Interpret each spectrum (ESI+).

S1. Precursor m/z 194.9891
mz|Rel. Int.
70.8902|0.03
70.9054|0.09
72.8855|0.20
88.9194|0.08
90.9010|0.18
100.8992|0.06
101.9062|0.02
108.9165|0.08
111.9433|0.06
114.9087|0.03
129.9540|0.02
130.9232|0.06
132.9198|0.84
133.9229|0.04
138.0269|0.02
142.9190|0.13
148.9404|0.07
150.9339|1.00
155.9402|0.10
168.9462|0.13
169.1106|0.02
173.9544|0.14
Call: Reads as inorganic or metal-containing ion. (p = 0.80). Elutes at 0.0 min.

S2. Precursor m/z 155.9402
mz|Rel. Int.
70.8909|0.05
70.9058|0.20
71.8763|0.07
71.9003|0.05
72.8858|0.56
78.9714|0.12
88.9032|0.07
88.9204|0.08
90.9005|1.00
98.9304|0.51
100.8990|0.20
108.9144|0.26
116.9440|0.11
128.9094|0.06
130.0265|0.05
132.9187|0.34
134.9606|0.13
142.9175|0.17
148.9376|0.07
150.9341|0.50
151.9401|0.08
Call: Reads as inorganic or metal-containing ion. (p = 0.80). Elutes at 0.1 min.

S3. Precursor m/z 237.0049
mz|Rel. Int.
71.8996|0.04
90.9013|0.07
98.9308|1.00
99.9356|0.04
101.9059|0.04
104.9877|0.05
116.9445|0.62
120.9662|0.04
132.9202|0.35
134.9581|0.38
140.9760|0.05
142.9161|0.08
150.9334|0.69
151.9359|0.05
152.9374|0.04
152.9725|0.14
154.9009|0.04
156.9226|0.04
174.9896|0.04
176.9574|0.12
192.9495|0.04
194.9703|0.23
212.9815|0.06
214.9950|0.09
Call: Reads as inorganic or metal-containing ion. (p = 0.80). Elutes at 0.2 min.

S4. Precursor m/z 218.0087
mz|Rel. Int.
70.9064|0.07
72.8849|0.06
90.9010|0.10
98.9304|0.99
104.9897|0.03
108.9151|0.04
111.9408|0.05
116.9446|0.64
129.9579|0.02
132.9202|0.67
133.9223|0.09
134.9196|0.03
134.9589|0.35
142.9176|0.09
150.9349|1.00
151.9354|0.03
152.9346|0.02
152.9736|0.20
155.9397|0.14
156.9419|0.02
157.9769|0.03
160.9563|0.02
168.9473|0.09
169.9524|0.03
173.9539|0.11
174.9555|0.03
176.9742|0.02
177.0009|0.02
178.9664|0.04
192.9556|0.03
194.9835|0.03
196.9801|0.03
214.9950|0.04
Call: Reads as inorganic or metal-containing ion. (p = 0.80). Elutes at 0.2 min.

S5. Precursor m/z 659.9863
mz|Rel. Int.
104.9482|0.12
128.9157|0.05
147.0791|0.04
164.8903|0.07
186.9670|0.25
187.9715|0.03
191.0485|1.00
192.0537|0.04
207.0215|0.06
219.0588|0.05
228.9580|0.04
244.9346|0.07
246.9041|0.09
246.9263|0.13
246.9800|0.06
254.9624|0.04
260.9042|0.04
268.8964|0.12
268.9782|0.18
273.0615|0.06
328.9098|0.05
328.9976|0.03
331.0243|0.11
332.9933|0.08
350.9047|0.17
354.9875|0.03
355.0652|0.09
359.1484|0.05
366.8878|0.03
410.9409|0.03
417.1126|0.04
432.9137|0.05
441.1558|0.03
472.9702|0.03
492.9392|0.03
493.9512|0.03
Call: Reads as inorganic or metal-containing ion. (p = 0.80). Elutes at 0.2 min.

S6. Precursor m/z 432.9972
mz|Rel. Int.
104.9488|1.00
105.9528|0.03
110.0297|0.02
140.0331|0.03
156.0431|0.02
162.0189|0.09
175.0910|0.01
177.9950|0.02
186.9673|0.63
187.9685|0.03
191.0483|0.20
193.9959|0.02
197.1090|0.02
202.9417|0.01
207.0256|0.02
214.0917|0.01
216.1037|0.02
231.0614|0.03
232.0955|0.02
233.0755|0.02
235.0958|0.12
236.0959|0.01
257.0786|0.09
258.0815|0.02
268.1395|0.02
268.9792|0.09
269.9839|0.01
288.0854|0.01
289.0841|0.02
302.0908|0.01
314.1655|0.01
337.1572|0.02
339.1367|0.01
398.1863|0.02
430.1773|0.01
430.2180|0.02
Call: Reads as inorganic or metal-containing ion. (p = 0.80). Elutes at 0.2 min.

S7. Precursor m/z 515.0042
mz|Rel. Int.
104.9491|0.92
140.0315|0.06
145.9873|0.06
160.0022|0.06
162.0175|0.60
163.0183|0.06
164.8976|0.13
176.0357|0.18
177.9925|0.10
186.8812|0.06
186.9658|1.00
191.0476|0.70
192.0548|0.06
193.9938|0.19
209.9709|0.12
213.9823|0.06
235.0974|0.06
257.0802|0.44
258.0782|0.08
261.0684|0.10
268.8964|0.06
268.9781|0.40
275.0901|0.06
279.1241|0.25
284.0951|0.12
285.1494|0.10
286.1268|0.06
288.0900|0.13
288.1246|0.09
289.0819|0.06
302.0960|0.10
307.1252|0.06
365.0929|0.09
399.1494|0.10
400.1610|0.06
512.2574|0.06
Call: Reads as inorganic or metal-containing ion. A better scan would help confirm this. (p = 0.77). Elutes at 0.2 min.

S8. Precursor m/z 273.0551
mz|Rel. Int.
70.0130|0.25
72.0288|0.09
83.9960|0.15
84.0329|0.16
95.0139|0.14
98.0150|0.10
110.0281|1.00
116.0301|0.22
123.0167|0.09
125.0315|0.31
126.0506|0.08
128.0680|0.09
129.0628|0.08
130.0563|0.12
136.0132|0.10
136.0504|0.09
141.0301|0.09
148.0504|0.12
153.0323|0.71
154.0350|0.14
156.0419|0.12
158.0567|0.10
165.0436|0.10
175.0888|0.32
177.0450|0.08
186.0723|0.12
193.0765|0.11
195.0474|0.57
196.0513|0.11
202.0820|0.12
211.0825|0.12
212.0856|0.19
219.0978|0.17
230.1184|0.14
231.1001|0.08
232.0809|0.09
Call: Fragments with one fitting formula: 95.0139 C5H3O2+. Tentative formulas, best first: C10H13N2O5S+ (score 0.23, explains 61%). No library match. Elutes at 0.3 min.

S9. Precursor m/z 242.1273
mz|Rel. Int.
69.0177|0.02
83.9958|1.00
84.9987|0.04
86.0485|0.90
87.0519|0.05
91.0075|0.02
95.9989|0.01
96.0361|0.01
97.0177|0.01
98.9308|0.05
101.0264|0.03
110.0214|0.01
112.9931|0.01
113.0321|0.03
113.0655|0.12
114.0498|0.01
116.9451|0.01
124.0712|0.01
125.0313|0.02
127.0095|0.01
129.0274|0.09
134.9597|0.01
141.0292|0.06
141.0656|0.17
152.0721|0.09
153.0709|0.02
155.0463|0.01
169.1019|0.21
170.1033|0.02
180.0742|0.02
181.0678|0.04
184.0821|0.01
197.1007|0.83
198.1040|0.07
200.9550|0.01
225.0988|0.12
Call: Mass differences fit NH3 to 225.0988. Formula: undetermined. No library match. Elutes at 1.3 min.

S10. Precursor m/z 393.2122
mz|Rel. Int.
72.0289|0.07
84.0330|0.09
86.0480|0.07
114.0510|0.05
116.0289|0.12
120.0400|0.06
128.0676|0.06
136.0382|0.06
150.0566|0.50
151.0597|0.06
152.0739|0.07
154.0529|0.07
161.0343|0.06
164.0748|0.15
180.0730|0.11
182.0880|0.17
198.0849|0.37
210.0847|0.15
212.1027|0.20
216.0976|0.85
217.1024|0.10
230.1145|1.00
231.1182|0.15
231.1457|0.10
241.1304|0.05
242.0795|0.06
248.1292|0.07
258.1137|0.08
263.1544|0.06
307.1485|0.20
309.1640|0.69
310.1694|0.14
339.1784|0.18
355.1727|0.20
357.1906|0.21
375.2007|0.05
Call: Mass differences fit 2 H2O to 357.1906, 3 H2O to 339.1784. Formula: undetermined. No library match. Elutes at 1.4 min.

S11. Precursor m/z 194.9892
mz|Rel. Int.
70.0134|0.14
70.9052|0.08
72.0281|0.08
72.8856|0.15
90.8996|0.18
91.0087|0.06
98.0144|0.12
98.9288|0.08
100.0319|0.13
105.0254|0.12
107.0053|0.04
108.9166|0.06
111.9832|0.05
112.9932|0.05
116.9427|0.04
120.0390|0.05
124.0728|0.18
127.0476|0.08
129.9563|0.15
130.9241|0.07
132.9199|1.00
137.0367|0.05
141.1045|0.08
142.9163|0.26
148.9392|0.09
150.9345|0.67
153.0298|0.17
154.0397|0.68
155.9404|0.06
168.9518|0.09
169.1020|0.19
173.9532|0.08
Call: Reads as inorganic or metal-containing ion. (p = 0.80). Elutes at 1.7 min.

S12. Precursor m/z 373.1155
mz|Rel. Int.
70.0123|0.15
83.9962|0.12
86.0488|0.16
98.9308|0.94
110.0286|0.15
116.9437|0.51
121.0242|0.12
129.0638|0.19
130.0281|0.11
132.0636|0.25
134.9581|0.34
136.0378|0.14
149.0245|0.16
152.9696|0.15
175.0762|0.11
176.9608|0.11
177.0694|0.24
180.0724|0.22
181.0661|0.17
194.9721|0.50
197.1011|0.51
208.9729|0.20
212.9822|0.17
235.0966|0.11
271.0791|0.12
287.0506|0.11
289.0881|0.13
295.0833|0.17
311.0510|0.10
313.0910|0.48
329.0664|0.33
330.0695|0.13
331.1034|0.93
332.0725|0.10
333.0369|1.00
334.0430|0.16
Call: Mass differences fit C2H2O to 331.1034, C2H4O2 to 313.0910. Formula: undetermined. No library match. Elutes at 1.9 min.

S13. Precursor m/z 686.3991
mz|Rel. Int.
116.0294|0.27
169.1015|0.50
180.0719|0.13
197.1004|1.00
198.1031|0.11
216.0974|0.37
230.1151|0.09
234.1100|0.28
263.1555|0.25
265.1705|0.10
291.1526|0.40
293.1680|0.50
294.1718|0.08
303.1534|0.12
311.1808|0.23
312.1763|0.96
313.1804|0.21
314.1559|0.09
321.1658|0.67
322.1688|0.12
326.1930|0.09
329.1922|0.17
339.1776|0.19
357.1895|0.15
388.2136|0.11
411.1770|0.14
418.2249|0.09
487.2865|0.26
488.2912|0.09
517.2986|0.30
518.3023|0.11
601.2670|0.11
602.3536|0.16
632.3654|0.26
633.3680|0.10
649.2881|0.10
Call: Mass differences fit 3 H2O to 632.3654. Fragments with one fitting formula: 169.1015 C13H13+. Formula: undetermined. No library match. Elutes at 3.0 min.

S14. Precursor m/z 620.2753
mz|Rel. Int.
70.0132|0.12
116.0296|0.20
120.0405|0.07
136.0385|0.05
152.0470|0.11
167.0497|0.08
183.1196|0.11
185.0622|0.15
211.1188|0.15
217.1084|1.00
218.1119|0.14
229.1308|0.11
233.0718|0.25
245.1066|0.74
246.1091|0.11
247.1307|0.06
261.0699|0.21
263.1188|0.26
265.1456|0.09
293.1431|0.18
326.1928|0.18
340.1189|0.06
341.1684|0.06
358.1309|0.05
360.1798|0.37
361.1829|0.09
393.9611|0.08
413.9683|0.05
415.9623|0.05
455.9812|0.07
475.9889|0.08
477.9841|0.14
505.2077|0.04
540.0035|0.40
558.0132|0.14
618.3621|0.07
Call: Ion formula probably C25H42N5O13+. The call may need more than this one scan. (p = 0.56). Elutes at 3.2 min.
Fragment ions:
360.1798: C20H26NO5+
293.1431: C10H21N4O6+
263.1188: C17H15N2O+
247.1307: C10H19N2O5+
245.1066: C17H13N2+
167.0497: C12H7O+
136.0385: C7H6NO2+

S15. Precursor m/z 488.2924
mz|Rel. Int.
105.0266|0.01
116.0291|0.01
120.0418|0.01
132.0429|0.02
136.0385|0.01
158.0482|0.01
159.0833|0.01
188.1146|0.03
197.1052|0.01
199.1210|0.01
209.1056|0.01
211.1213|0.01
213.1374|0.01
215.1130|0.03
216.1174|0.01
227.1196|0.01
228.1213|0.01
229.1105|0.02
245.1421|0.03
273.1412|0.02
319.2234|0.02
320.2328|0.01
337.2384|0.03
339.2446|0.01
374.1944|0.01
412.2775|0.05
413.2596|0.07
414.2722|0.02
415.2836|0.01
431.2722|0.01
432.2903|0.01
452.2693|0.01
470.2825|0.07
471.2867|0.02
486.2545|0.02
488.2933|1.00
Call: Ion formula probably C30H38N3O3+. (p = 0.51). Elutes at 3.9 min.
Fragment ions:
488.2933: C30H38N3O3+ precursor
470.2825: C30H36N3O2+ loss of H2O
452.2693: C30H34N3O+ loss of 2 H2O
432.2903: C29H38NO2+ loss of CN2O
431.2722: C28H35N2O2+ loss of C2H3NO
413.2596: C28H33N2O+ loss of C2H5NO2
412.2775: C28H34N3+ loss of C2H4O3
320.2328: C18H30N3O2+
227.1196: C14H15N2O+
213.1374: C14H17N2+
211.1213: C14H15N2+
209.1056: C14H13N2+
136.0385: C7H6NO2+

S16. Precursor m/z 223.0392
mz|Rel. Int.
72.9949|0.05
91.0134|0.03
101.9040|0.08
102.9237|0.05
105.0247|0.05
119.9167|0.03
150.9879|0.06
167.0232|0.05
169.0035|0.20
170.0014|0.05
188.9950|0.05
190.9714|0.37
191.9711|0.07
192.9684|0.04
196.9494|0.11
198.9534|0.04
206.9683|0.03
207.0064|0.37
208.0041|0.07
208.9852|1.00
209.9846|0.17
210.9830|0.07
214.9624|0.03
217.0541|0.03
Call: Reads as inorganic or metal-containing ion. (p = 0.80). Elutes at 4.0 min.

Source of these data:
Organism: Photobacterium galatheae
MS platform: impact HD
Sample: setting: growth temperature 30 C; strain: DSM 100496; medium: DSMZ medium 535; extract: methanol
Data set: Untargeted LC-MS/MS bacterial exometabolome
